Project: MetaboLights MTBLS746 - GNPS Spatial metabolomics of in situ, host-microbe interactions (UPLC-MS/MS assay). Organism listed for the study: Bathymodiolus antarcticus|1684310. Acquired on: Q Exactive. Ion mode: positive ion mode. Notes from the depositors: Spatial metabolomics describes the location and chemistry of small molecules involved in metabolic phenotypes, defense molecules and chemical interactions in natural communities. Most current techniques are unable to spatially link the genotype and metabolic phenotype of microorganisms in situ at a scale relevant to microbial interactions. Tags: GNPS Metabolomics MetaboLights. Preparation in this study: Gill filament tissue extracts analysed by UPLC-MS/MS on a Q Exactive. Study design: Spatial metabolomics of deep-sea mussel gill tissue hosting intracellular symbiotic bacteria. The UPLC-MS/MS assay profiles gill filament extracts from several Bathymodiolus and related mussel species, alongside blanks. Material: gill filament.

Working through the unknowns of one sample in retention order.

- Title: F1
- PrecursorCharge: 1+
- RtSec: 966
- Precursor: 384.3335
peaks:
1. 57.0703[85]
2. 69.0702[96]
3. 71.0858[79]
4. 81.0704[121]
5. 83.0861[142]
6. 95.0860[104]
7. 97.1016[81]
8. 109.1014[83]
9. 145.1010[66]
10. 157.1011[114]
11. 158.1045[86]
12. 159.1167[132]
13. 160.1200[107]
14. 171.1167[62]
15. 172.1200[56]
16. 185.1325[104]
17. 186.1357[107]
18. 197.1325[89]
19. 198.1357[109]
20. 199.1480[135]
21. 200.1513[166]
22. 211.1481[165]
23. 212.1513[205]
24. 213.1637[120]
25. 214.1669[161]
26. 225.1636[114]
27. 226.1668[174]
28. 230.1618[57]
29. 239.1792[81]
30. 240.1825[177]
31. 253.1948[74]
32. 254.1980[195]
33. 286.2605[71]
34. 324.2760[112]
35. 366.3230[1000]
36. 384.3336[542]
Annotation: Best ion formula, uncertain: C27H43O+. The selected precursor is its M+1 isotope peak.

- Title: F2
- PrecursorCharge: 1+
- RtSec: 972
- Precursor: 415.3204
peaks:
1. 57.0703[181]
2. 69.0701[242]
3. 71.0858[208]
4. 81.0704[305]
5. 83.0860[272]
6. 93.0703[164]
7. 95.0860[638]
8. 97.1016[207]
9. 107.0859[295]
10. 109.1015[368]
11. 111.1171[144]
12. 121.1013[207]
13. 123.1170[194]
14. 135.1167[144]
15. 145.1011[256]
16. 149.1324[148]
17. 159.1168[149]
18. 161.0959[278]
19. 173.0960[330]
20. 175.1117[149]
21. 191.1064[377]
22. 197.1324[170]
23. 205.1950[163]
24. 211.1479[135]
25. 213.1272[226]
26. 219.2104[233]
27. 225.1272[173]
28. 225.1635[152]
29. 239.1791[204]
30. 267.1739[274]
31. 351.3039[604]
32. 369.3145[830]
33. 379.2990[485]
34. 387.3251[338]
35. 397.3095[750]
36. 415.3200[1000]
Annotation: The ion is C27H43O3+.
Peaks: 57.0703 = C4H9+; 69.0701 = C5H9+; 71.0858 = C5H11+; 81.0704 = C6H9+; 83.0860 = C6H11+; 93.0703 = C7H9+; 95.0860 = C7H11+; 97.1016 = C7H13+; 107.0859 = C8H11+; 109.1015 = C8H13+; 111.1171 = C8H15+; 123.1170 = C9H15+; 135.1167 = C10H15+; 145.1011 = C11H13+; 149.1324 = C11H17+; 159.1168 = C12H15+; 161.0959 = C11H13O+; 173.0960 = C12H13O+; 175.1117 = C12H15O+; 191.1064 = C12H15O2+; 197.1324 = C15H17+; 205.1950 = C15H25+; 211.1479 = C16H19+; 213.1272 = C15H17O+; 219.2104 = C16H27+ (C11H16O3 lost); 225.1272 = C16H17O+ (C11H26O2 lost); 225.1635 = C17H21+ (C10H22O3 lost); 239.1791 = C18H23+ (C9H20O3 lost); 415.3200 = C27H43O3+ precursor

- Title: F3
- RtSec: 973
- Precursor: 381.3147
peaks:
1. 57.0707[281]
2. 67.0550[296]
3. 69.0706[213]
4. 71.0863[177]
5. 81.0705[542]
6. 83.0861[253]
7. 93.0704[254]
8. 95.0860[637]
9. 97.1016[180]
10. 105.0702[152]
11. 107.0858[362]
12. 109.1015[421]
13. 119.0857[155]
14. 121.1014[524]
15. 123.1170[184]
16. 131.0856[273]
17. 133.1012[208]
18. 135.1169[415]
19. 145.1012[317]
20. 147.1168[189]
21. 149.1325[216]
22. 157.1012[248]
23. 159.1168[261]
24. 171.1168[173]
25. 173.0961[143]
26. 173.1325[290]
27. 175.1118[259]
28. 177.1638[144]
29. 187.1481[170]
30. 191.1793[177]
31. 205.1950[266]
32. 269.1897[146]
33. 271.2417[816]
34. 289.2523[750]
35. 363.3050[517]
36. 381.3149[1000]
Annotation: The ion is C27H41O+.
Peaks: 57.0707 = C4H9+; 67.0550 = C5H7+; 69.0706 = C5H9+; 71.0863 = C5H11+; 81.0705 = C6H9+; 83.0861 = C6H11+; 93.0704 = C7H9+; 95.0860 = C7H11+; 97.1016 = C7H13+; 105.0702 = C8H9+; 107.0858 = C8H11+; 109.1015 = C8H13+; 119.0857 = C9H11+; 123.1170 = C9H15+; 131.0856 = C10H11+; 133.1012 = C10H13+; 135.1169 = C10H15+; 145.1012 = C11H13+; 147.1168 = C11H15+; 149.1325 = C11H17+; 157.1012 = C12H13+; 159.1168 = C12H15+; 171.1168 = C13H15+; 173.0961 = C12H13O+; 173.1325 = C13H17+; 175.1118 = C12H15O+; 177.1638 = C13H21+; 187.1481 = C14H19+ (C13H22O lost); 191.1793 = C14H23+ (C13H18O lost); 205.1950 = C15H25+ (C12H16O lost); 269.1897 = C19H25O+ (C8H16 lost); 363.3050 = C27H39+ (H2O lost); 381.3149 = C27H41O+ precursor

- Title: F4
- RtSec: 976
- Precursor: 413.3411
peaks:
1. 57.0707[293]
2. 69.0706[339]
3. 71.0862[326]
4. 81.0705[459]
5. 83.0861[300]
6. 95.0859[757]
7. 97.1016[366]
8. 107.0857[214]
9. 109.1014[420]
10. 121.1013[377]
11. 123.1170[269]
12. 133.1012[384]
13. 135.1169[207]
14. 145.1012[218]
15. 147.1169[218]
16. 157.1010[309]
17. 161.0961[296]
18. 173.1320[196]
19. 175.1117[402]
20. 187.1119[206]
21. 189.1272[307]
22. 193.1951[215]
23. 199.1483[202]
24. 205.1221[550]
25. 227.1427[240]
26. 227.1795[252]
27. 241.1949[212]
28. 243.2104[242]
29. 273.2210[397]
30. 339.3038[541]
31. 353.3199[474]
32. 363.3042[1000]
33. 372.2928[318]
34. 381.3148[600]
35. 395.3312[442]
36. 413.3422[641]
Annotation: The ion is C28H45O2+.
Peaks: 57.0707 = C4H9+; 69.0706 = C5H9+; 71.0862 = C5H11+; 81.0705 = C6H9+; 83.0861 = C6H11+; 95.0859 = C7H11+; 97.1016 = C7H13+; 107.0857 = C8H11+; 109.1014 = C8H13+; 123.1170 = C9H15+; 133.1012 = C10H13+; 135.1169 = C10H15+; 145.1012 = C11H13+; 147.1169 = C11H15+; 157.1010 = C12H13+; 161.0961 = C11H13O+; 173.1320 = C13H17+; 175.1117 = C12H15O+; 187.1119 = C13H15O+; 189.1272 = C13H17O+; 193.1951 = C14H25+; 199.1483 = C15H19+; 205.1221 = C13H17O2+; 227.1427 = C16H19O+ (C12H26O lost); 227.1795 = C17H23+ (C11H22O2 lost); 241.1949 = C18H25+ (C10H20O2 lost); 243.2104 = C18H27+ (C10H18O2 lost); 273.2210 = C19H29O+ (C9H16O lost); 395.3312 = C28H43O+ (H2O lost); 413.3422 = C28H45O2+ precursor

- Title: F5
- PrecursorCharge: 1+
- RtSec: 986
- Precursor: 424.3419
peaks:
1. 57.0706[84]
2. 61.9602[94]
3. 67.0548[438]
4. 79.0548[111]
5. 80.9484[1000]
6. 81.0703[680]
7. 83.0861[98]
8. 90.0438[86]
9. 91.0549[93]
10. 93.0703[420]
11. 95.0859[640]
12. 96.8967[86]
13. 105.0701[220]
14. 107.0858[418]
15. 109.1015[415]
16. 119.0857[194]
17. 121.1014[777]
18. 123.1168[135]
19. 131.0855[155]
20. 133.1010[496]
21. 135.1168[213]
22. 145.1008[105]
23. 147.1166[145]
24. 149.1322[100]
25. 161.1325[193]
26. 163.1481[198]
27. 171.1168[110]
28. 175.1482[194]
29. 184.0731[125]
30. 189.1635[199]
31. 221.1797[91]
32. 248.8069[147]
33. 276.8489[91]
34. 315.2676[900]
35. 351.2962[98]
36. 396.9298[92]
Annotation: Likely formula C25H42O4 ([M+NH4]+, ion C25H46NO4+).
Peaks: 57.0706 = C4H9+; 67.0548 = C5H7+; 79.0548 = C6H7+; 81.0703 = C6H9+; 83.0861 = C6H11+; 91.0549 = C7H7+; 93.0703 = C7H9+; 95.0859 = C7H11+; 105.0701 = C8H9+; 107.0858 = C8H11+; 109.1015 = C8H13+; 119.0857 = C9H11+; 123.1168 = C9H15+; 131.0855 = C10H11+; 133.1010 = C10H13+; 135.1168 = C10H15+; 145.1008 = C11H13+; 147.1166 = C11H15+; 149.1322 = C11H17+; 161.1325 = C12H17+; 163.1481 = C12H19+; 171.1168 = C13H15+; 175.1482 = C13H19+; 184.0731 = C9H12O4+•; 189.1635 = C14H21+

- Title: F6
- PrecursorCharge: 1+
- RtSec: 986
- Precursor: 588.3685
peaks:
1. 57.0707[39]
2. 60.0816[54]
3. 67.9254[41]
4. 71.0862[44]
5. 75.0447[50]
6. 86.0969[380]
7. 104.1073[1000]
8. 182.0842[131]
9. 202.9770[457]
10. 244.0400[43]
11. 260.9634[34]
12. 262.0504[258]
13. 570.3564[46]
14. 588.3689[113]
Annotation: By mass alone: 104.1073 C5H14NO+, 86.0969 C5H12N+, 75.0447 C3H7O2+. No confident formula. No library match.

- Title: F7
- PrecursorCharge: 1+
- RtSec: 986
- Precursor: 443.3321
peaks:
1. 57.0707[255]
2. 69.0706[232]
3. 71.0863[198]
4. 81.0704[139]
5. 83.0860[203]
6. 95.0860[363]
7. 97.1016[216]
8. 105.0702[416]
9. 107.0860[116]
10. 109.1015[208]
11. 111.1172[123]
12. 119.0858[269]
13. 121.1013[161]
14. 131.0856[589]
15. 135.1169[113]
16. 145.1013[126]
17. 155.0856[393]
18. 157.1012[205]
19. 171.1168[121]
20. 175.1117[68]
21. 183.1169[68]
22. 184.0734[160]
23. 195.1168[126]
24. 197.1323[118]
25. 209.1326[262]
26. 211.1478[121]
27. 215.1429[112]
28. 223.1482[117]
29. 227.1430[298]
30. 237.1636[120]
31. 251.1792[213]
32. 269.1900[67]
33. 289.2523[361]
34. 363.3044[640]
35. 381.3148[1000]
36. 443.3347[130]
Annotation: By mass alone: 171.1168 C13H15+, 157.1012 C12H13+, 155.0856 C12H11+, 145.1013 C11H13+, 135.1169 C10H15+, 131.0856 C10H11+, 119.0858 C9H11+, 111.1172 C8H15+, 109.1015 C8H13+, 107.0860 C8H11+, 105.0702 C8H9+, 97.1016 C7H13+, 95.0860 C7H11+, 83.0860 C6H11+, 81.0704 C6H9+. No confident formula. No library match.

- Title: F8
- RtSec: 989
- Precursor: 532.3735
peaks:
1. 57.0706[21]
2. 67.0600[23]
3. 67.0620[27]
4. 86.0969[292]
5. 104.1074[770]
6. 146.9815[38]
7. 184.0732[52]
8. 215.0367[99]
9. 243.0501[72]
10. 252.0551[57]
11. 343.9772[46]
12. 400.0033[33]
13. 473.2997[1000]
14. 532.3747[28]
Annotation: The ion is C26H56NNaO6P+. Likely class: Glycerophospholipids.
Peaks: 86.0969 = C5H12N+; 104.1074 = C5H14NO+; 532.3747 = C26H56NNaO6P+ precursor

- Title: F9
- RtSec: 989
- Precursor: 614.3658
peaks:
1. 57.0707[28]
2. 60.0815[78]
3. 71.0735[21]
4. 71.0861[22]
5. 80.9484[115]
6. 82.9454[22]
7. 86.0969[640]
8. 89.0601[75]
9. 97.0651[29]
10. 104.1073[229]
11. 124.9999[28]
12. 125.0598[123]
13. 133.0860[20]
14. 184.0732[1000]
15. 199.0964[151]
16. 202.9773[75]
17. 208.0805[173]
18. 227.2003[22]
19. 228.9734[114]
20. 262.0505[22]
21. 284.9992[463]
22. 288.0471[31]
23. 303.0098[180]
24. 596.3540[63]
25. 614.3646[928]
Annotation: By mass alone: 125.0598 C7H9O2+, 104.1073 C5H14NO+, 89.0601 C4H9O2+, 86.0969 C5H12N+, 60.0815 C3H10N+. No confident formula. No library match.

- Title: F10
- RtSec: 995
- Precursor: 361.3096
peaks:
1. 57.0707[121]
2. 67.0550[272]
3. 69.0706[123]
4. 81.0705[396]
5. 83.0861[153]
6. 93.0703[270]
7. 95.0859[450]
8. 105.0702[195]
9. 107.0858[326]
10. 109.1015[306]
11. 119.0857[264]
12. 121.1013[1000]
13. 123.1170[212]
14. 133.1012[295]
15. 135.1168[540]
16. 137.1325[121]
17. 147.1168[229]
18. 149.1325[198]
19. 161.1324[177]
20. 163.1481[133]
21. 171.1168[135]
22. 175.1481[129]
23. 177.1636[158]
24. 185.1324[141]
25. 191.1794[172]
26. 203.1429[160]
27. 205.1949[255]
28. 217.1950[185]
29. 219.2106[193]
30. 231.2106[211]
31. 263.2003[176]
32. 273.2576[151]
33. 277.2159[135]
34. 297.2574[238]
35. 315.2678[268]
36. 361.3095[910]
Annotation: Probably FA 24:4, C24H40O2, as [M+H]+.
Peaks: 57.0707 = C4H9+; 67.0550 = C5H7+; 69.0706 = C5H9+; 81.0705 = C6H9+; 83.0861 = C6H11+; 93.0703 = C7H9+; 95.0859 = C7H11+; 105.0702 = C8H9+; 107.0858 = C8H11+; 109.1015 = C8H13+; 119.0857 = C9H11+; 123.1170 = C9H15+; 133.1012 = C10H13+; 135.1168 = C10H15+; 137.1325 = C10H17+; 147.1168 = C11H15+; 149.1325 = C11H17+; 161.1324 = C12H17+; 163.1481 = C12H19+ (C12H22O2 lost); 171.1168 = C13H15+ (C11H26O2 lost); 175.1481 = C13H19+ (C11H22O2 lost); 177.1636 = C13H21+ (C11H20O2 lost); 185.1324 = C14H17+ (C10H24O2 lost); 191.1794 = C14H23+ (C10H18O2 lost); 203.1429 = C14H19O+ (C10H22O lost); 205.1949 = C15H25+ (C9H16O2 lost); 217.1950 = C16H25+ (C8H16O2 lost); 219.2106 = C16H27+ (C8H14O2 lost); 231.2106 = C17H27+ (C7H14O2 lost); 263.2003 = C17H27O2+ (C7H14 lost); 273.2576 = C20H33+ (C4H8O2 lost); 277.2159 = C18H29O2+ (C6H12 lost); 361.3095 = C24H41O2+ precursor

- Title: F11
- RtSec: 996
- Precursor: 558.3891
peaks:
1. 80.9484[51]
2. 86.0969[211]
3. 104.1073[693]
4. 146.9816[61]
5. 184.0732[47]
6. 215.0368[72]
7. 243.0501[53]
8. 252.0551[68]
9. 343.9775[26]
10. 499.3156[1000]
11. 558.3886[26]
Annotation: Likely formula C28H58NO6P ([M+Na]+, ion C28H58NNaO6P+). Likely class: Glycerophospholipids.
Peaks: 86.0969 = C5H12N+; 104.1073 = C5H14NO+; 146.9816 = C2H5NaO4P+; 499.3156 = C25H49NaO6P+ (C3H9N lost); 558.3886 = C28H58NNaO6P+ precursor

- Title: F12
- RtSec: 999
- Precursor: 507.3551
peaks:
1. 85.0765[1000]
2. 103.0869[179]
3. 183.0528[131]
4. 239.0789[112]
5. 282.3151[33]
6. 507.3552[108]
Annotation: By mass alone: 103.0869 C4H11N2O+, 85.0765 C4H9N2+. No confident formula. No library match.

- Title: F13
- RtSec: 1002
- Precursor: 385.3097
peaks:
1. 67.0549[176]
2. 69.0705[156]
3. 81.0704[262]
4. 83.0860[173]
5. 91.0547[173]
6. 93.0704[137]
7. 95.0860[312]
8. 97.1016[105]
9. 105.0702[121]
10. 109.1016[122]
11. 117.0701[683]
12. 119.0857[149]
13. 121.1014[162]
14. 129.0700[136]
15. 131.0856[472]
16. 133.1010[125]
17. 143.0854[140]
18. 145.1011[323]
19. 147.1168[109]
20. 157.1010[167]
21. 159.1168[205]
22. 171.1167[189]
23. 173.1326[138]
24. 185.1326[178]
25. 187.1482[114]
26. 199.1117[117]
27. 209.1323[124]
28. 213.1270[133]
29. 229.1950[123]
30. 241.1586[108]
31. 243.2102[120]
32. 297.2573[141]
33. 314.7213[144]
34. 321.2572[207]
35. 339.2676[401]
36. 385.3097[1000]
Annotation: Best ion formula, uncertain: C26H41O2+.
Peaks: 67.0549 = C5H7+; 69.0705 = C5H9+; 81.0704 = C6H9+; 83.0860 = C6H11+; 91.0547 = C7H7+; 93.0704 = C7H9+; 95.0860 = C7H11+; 97.1016 = C7H13+; 105.0702 = C8H9+; 109.1016 = C8H13+; 117.0701 = C9H9+; 119.0857 = C9H11+; 129.0700 = C10H9+; 131.0856 = C10H11+; 133.1010 = C10H13+; 143.0854 = C11H11+; 145.1011 = C11H13+; 147.1168 = C11H15+; 157.1010 = C12H13+; 159.1168 = C12H15+; 171.1167 = C13H15+; 173.1326 = C13H17+; 185.1326 = C14H17+; 187.1482 = C14H19+ (C12H22O2 lost); 199.1117 = C14H15O+ (C12H26O lost); 209.1323 = C16H17+ (C10H24O2 lost); 213.1270 = C15H17O+ (C11H24O lost); 229.1950 = C17H25+ (C9H16O2 lost); 241.1586 = C17H21O+ (C9H20O lost); 385.3097 = C26H41O2+ precursor

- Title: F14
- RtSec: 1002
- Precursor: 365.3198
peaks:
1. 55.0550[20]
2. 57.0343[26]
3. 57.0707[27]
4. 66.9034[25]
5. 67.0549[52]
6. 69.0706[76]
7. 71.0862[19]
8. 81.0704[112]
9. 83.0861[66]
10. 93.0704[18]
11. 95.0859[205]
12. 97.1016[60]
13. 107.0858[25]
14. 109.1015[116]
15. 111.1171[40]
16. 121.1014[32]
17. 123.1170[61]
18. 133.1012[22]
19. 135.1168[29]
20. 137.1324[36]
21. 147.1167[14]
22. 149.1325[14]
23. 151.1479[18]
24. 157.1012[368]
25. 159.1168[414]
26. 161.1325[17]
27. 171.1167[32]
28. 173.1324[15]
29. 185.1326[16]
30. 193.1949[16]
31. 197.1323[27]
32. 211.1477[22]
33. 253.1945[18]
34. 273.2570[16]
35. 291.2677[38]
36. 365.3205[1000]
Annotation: Best ion formula, uncertain: C27H41+.
Peaks: 55.0550 = C4H7+; 57.0707 = C4H9+; 67.0549 = C5H7+; 69.0706 = C5H9+; 71.0862 = C5H11+; 81.0704 = C6H9+; 83.0861 = C6H11+; 93.0704 = C7H9+; 95.0859 = C7H11+; 97.1016 = C7H13+; 107.0858 = C8H11+; 109.1015 = C8H13+; 111.1171 = C8H15+; 123.1170 = C9H15+; 133.1012 = C10H13+; 135.1168 = C10H15+; 137.1324 = C10H17+; 151.1479 = C11H19+; 157.1012 = C12H13+; 159.1168 = C12H15+; 161.1325 = C12H17+; 171.1167 = C13H15+ (C14H26 lost); 197.1323 = C15H17+ (C12H24 lost); 211.1477 = C16H19+ (C11H22 lost); 365.3205 = C27H41+ precursor

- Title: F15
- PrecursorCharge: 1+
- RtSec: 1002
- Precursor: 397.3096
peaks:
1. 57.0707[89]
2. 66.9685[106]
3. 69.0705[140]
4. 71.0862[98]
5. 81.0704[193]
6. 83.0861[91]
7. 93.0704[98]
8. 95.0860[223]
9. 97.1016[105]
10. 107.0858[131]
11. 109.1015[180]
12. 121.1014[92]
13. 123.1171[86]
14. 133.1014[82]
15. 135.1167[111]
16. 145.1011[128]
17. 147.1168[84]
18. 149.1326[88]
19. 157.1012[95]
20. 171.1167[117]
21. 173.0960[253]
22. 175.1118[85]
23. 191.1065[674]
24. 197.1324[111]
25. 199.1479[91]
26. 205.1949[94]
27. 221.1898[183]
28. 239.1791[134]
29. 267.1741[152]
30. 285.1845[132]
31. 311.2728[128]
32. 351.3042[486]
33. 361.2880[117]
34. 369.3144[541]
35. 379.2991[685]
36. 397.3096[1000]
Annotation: The ion is C27H41O2+. Likely class: Steroids and steroid derivatives.
Peaks: 57.0707 = C4H9+; 69.0705 = C5H9+; 71.0862 = C5H11+; 81.0704 = C6H9+; 83.0861 = C6H11+; 93.0704 = C7H9+; 95.0860 = C7H11+; 97.1016 = C7H13+; 107.0858 = C8H11+; 109.1015 = C8H13+; 123.1171 = C9H15+; 133.1014 = C10H13+; 135.1167 = C10H15+; 145.1011 = C11H13+; 147.1168 = C11H15+; 149.1326 = C11H17+; 157.1012 = C12H13+; 171.1167 = C13H15+; 173.0960 = C12H13O+; 175.1118 = C12H15O+; 191.1065 = C12H15O2+; 197.1324 = C15H17+; 199.1479 = C15H19+ (C12H22O2 lost); 205.1949 = C15H25+ (C12H16O2 lost); 221.1898 = C15H25O+ (C12H16O lost); 239.1791 = C18H23+ (C9H18O2 lost); 267.1741 = C19H23O+ (C8H18O lost); 397.3096 = C27H41O2+ precursor

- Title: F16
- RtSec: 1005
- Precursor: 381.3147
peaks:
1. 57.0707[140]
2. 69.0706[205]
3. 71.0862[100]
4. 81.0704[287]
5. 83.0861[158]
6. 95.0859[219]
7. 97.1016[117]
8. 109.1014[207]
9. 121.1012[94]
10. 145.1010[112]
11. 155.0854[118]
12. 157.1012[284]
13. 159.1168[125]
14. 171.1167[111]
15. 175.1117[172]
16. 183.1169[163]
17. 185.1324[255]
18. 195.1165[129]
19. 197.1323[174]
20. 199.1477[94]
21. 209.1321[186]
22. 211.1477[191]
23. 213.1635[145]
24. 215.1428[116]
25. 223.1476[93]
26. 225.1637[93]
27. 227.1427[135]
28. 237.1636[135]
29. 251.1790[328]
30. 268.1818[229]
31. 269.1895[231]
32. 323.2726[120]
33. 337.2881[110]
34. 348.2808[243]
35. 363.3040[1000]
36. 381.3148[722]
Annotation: The ion is C27H41O+. Likely class: Steroids and steroid derivatives.
Possible structures for C27H44O3 [M+H-2H2O]+ (probability): 1alpha,25-Dihydroxy-previtamin D3, CC1=C(C=CC2=CCCC3(C)C2CCC3C(C)CCCC(C)(C)O)CC(O)CC1O: 6%; CC(CCCC(C)(C)O)C1CCC2C3=CC=C4CC(O)CC(O)C4(C)C3CCC21C: 5%; other: 89%
Peaks: 57.0707 = C4H9+; 69.0706 = C5H9+; 71.0862 = C5H11+; 81.0704 = C6H9+; 83.0861 = C6H11+; 95.0859 = C7H11+; 97.1016 = C7H13+; 109.1014 = C8H13+; 145.1010 = C11H13+; 155.0854 = C12H11+; 157.1012 = C12H13+; 159.1168 = C12H15+; 171.1167 = C13H15+; 175.1117 = C12H15O+; 183.1169 = C14H15+ (C13H26O lost); 185.1324 = C14H17+ (C13H24O lost); 195.1165 = C15H15+ (C12H26O lost); 197.1323 = C15H17+ (C12H24O lost); 199.1477 = C15H19+ (C12H22O lost); 209.1321 = C16H17+ (C11H24O lost); 213.1635 = C16H21+ (C11H20O lost); 215.1428 = C15H19O+ (C12H22 lost); 225.1637 = C17H21+ (C10H20O lost); 227.1427 = C16H19O+ (C11H22 lost); 237.1636 = C18H21+ (C9H20O lost); 381.3148 = C27H41O+ precursor
